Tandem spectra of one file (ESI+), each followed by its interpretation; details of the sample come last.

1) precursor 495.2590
(57.071 92) C4H9+,
(105.070 49) C8H9+,
(119.086 43) C9H11+,
(147.117 100) C11H15+,
(175.112 51) C12H15O+,
(359.185 34) C21H27O5+,
(443.243 30),
(459.233 29),
(461.253 75),
(495.260 38) C26H39O9+ (precursor)
-> Best ion formula, uncertain: C26H39O9+. Retention 3.0 min.

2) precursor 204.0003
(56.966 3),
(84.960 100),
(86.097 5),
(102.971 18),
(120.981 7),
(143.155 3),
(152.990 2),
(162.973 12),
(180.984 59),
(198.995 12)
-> Reads as inorganic or metal-containing ion. Retention 2.7 min.

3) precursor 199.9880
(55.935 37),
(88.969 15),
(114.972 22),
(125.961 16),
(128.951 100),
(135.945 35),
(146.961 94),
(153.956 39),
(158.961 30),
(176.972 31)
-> Reads as inorganic or metal-containing ion. Retention 2.7 min.

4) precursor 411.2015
(57.071 87) C4H9+,
(67.055 55) C5H7+,
(95.050 95) C6H7O+,
(231.101 31) C14H15O3+,
(273.112 38),
(291.123 39) C16H19O5+,
(357.169 32) C21H25O5+ (3 H2O lost),
(375.180 61) C21H27O6+ (2 H2O lost),
(393.189 44),
(411.201 100) C21H31O8+ (precursor)
-> Likely formula C21H30O8 ([M+H]+, ion C21H31O8+). Retention 2.7 min.

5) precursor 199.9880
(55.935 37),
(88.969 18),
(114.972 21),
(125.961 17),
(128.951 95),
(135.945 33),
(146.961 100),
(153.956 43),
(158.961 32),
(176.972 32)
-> Reads as inorganic or metal-containing ion. Retention 2.7 min.

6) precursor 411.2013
(57.071 22) C4H9+,
(95.050 23) C6H7O+,
(217.086 19) C13H13O3+,
(245.080 39),
(263.091 100) C14H15O5+,
(317.138 19) C18H21O5+ (C3H10O3 lost),
(335.149 93) C18H23O6+ (C3H8O2 lost),
(375.180 26) C21H27O6+ (2 H2O lost),
(393.190 35) C21H29O7+ (H2O lost),
(411.200 18) C21H31O8+ (precursor)
-> Best ion formula, uncertain: C21H31O8+. Retention 3.1 min.

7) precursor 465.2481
(71.050 16) C4H7O+,
(93.070 6) C7H9+,
(113.060 6) C6H9O2+,
(245.115 8),
(273.111 7),
(341.174 8),
(359.185 11) C21H27O5+,
(429.228 9) C25H33O6+ (2 H2O lost),
(447.236 21) C25H35O7+ (H2O lost),
(465.247 100) C25H37O8+ (precursor)
-> Best ion formula, uncertain: C25H37O8+. Retention 3.0 min.

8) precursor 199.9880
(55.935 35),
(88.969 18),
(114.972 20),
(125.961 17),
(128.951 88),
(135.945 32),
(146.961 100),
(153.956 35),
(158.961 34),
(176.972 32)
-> Reads as inorganic or metal-containing ion. Retention 3.0 min.

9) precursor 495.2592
(57.071 38) C4H9+,
(59.050 15) C3H7O+,
(71.050 14) C4H7O+,
(85.065 9) C5H9O+,
(95.050 8) C6H7O+,
(113.060 10) C6H9O2+,
(135.080 8) C9H11O+,
(459.238 9) C26H35O7+ (2 H2O lost),
(477.252 14) C26H37O8+ (H2O lost),
(495.258 100) C26H39O9+ (precursor)
-> Best ion formula, uncertain: C26H39O9+. Retention 2.9 min.

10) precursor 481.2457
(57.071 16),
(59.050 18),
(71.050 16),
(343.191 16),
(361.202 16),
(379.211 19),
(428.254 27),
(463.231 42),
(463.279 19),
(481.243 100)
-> Fragments with one fitting formula: 71.050 C4H7O+, 59.050 C3H7O+, 57.071 C4H9+. Retention 2.6 min.

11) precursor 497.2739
(57.071 26) C4H9+,
(71.050 14) C4H7O+,
(113.060 12) C6H9O2+,
(289.144 14) C17H21O4+,
(317.176 13) C19H25O4+,
(373.202 16),
(443.245 13) C26H35O6+ (3 H2O lost),
(461.254 28) C26H37O7+ (2 H2O lost),
(479.265 56) C26H39O8+ (H2O lost),
(497.276 100) C26H41O9+ (precursor)
-> Best ion formula, uncertain: C26H41O9+. Retention 3.0 min.

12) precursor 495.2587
(57.071 23) C4H9+,
(69.034 17) C4H5O+,
(231.102 9) C14H15O3+,
(315.158 13),
(357.171 11),
(375.179 10) C21H27O6+,
(441.226 12) C26H33O6+ (3 H2O lost),
(459.237 19) C26H35O7+ (2 H2O lost),
(477.250 36) C26H37O8+ (H2O lost),
(495.259 100) C26H39O9+ (precursor)
-> Best ion formula, uncertain: C26H39O9+. Another ion of the same compound would help confirm this. Retention 2.8 min.

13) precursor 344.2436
(67.055 68) C5H7+,
(79.055 68) C6H7+,
(81.071 77) C6H9+,
(93.071 95) C7H9+,
(95.050 72) C6H7O+,
(95.086 65) C7H11+,
(105.070 54) C8H9+,
(107.086 65) C8H11+,
(121.102 65) C9H13+,
(291.195 100) C18H27O3+ (2 H2O + NH3 lost)
-> A weak lead: FA 18:3;O3, C18H30O5, [M+NH4]+. Retention 2.7 min.

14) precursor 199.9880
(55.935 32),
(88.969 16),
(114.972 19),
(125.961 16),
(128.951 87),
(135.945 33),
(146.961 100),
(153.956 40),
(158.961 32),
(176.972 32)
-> Reads as inorganic or metal-containing ion. Retention 3.0 min.

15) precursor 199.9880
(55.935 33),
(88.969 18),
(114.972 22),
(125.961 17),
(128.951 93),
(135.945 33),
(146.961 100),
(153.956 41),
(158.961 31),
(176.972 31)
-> Reads as inorganic or metal-containing ion. Retention 2.8 min.

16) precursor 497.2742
(57.071 14) C4H9+,
(71.050 9) C4H7O+,
(233.118 8) C14H17O3+,
(269.139 9) C14H21O5+,
(270.141 8),
(317.174 9) C19H25O4+,
(359.186 7),
(461.253 28) C26H37O7+ (2 H2O lost),
(479.264 100) C26H39O8+ (H2O lost),
(497.277 20) C26H41O9+ (precursor)
-> Best ion formula, uncertain: C26H41O9+. Retention 2.8 min.

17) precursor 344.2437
(67.055 51) C5H7+,
(79.055 59) C6H7+,
(81.071 57) C6H9+,
(93.070 53) C7H9+,
(95.086 61) C7H11+,
(107.086 47) C8H11+,
(119.086 43) C9H11+,
(121.101 42) C9H13+,
(273.185 71) C18H25O2+ (H9NO3 lost),
(291.195 100) C18H27O3+ (2 H2O + NH3 lost)
-> A weak lead: FA 18:3;O3, C18H30O5, [M+NH4]+. Retention 2.7 min.

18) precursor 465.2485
(69.071 7) C5H9+,
(71.050 13) C4H7O+,
(93.070 6) C7H9+,
(159.080 6) C11H11O+,
(345.171 7) C20H25O5+,
(363.181 7) C20H27O6+,
(429.226 6) C25H33O6+ (2 H2O lost),
(431.243 42),
(447.236 15),
(465.248 100) C25H37O8+ (precursor)
-> Best ion formula, uncertain: C25H37O8+. Retention 2.9 min.

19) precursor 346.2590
(67.055 38) C5H7+,
(81.071 62) C6H9+,
(93.071 44) C7H9+,
(95.086 36) C7H11+,
(195.138 43),
(213.149 48) C12H21O3+,
(235.169 66) C15H23O2+,
(275.200 100) C18H27O2+ (H9NO3 lost),
(293.211 53) C18H29O3+ (2 H2O + NH3 lost),
(311.221 46) C18H31O4+ (H2O + NH3 lost)
-> A weak lead: FA 18:2;O3, C18H32O5, [M+NH4]+. Retention 2.8 min.

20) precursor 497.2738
(57.071 37) C4H9+,
(71.050 26) C4H7O+,
(233.118 16) C14H17O3+,
(289.144 16) C17H21O4+,
(317.177 24) C19H25O4+,
(359.185 23),
(373.199 16),
(461.254 68) C26H37O7+ (2 H2O lost),
(479.264 100) C26H39O8+ (H2O lost),
(497.276 84) C26H41O9+ (precursor)
-> Best ion formula, uncertain: C26H41O9+. Retention 2.9 min.

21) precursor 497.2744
(57.071 23) C4H9+,
(71.050 11) C4H7O+,
(85.065 6) C5H9O+,
(95.086 6) C7H11+,
(271.133 5) C17H19O3+,
(289.143 9) C17H21O4+,
(359.186 12),
(461.256 19) C26H37O7+ (2 H2O lost),
(479.264 35) C26H39O8+ (H2O lost),
(497.276 100) C26H41O9+ (precursor)
-> Best ion formula, uncertain: C26H41O9+. Retention 2.7 min.

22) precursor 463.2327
(57.071 29) C4H9+,
(69.034 100) C4H5O+,
(71.050 14) C4H7O+,
(191.107 55) C12H15O2+,
(343.191 18) C21H27O4+,
(361.203 21) C21H29O5+,
(379.210 21),
(399.251 24),
(417.260 21),
(445.266 36)
-> Best ion formula, uncertain: C25H35O8+. Retention 3.0 min.

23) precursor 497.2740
(57.071 22) C4H9+,
(71.050 23) C4H7O+,
(113.060 14) C6H9O2+,
(261.148 18) C16H21O3+,
(373.200 23),
(391.209 13),
(443.245 23) C26H35O6+ (3 H2O lost),
(461.257 28) C26H37O7+ (2 H2O lost),
(479.266 73) C26H39O8+ (H2O lost),
(497.276 100) C26H41O9+ (precursor)
-> Best ion formula, uncertain: C26H41O9+. Retention 2.7 min.

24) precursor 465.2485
(71.050 17) C4H7O+,
(105.070 9) C8H9+,
(147.117 15) C11H15+,
(175.112 10) C12H15O+,
(359.186 9) C21H27O5+,
(363.179 14) C20H27O6+,
(377.194 8),
(429.226 33) C25H33O6+ (2 H2O lost),
(447.236 35),
(465.248 100) C25H37O8+ (precursor)
-> Best ion formula, uncertain: C25H37O8+. Retention 3.1 min.

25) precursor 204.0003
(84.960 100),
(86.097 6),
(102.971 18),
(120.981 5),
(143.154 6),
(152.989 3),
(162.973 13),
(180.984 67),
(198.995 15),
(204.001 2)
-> Reads as inorganic or metal-containing ion. Retention 3.0 min.

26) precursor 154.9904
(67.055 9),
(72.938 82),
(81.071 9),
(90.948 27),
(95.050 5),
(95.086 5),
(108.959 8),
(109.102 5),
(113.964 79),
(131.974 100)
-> Reads as inorganic or metal-containing ion. Retention 2.7 min.

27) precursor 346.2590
(67.055 35) C5H7+,
(81.071 65) C6H9+,
(93.070 54) C7H9+,
(95.086 41) C7H11+,
(107.086 43) C8H11+,
(119.086 34) C9H11+,
(121.101 39) C9H13+,
(133.101 36) C10H13+,
(235.169 84) C15H23O2+,
(275.201 100) C18H27O2+ (H9NO3 lost)
-> A weak lead: FA 18:2;O3, C18H32O5, [M+NH4]+. Retention 2.8 min.

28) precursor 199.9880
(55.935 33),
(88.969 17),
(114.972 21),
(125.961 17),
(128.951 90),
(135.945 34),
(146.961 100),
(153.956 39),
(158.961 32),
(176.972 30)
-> Reads as inorganic or metal-containing ion. Retention 2.8 min.

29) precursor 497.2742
(57.071 17) C4H9+,
(71.050 8) C4H7O+,
(289.143 8) C17H21O4+,
(355.191 6),
(359.184 9),
(373.201 8),
(443.242 6) C26H35O6+ (3 H2O lost),
(461.254 28) C26H37O7+ (2 H2O lost),
(479.265 100) C26H39O8+ (H2O lost),
(497.279 20) C26H41O9+ (precursor)
-> Best ion formula, uncertain: C26H41O9+. Retention 2.8 min.

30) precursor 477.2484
(57.071 34) C4H9+,
(75.045 13) C3H7O2+,
(83.050 11) C5H7O+,
(285.113 10) C17H17O4+,
(305.139 16) C17H21O5+,
(359.186 28) C21H27O5+,
(375.181 13) C21H27O6+,
(393.190 100) C21H29O7+ (C5H8O lost),
(459.239 16) C26H35O7+ (H2O lost),
(477.248 54) C26H37O8+ (precursor)
-> Best ion formula, uncertain: C26H37O8+. Retention 3.1 min.

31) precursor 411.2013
(57.071 52) C4H9+,
(67.055 54) C5H7+,
(71.050 17) C4H7O+,
(95.050 100) C6H7O+,
(109.065 18) C7H9O+,
(263.127 19) C15H19O4+,
(357.170 22) C21H25O5+ (3 H2O lost),
(375.180 29) C21H27O6+ (2 H2O lost),
(393.189 30),
(411.196 22)
-> Likely formula C21H30O8 ([M+H]+, ion C21H31O8+). Retention 3.0 min.

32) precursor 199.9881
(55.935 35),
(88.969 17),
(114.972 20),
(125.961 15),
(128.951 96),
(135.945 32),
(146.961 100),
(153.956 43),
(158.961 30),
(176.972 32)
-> Reads as inorganic or metal-containing ion. Retention 2.6 min.

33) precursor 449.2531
(95.050 17) C6H7O+,
(147.044 29) C9H7O2+,
(191.034 30) C10H7O4+,
(221.081 25) C12H13O4+,
(249.076 55) C13H13O5+,
(311.092 74),
(369.133 33),
(413.233 29) C25H33O5+ (2 H2O lost),
(431.244 100) C25H35O6+ (H2O lost),
(449.256 86) C25H37O7+ (precursor)
-> Likely formula C25H36O7 ([M+H]+, ion C25H37O7+). Retention 3.0 min.

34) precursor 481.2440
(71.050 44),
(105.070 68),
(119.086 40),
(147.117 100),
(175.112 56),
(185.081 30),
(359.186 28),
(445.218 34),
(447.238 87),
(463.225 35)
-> Fragments with one fitting formula: 147.117 C11H15+, 119.086 C9H11+, 105.070 C8H9+, 71.050 C4H7O+. Retention 2.8 min.

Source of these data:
Organism or sample type: Mallotus paniculatus
Mass spectrometer: Q Exactive
Study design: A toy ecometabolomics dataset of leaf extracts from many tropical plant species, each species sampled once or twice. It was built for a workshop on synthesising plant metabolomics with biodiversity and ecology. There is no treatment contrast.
Extract: ethyl acetate (100%)
Material: leaves
Method: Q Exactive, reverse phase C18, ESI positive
Dataset: sdiv ecometabolomics toydataset
Keywords: ecometabolomics
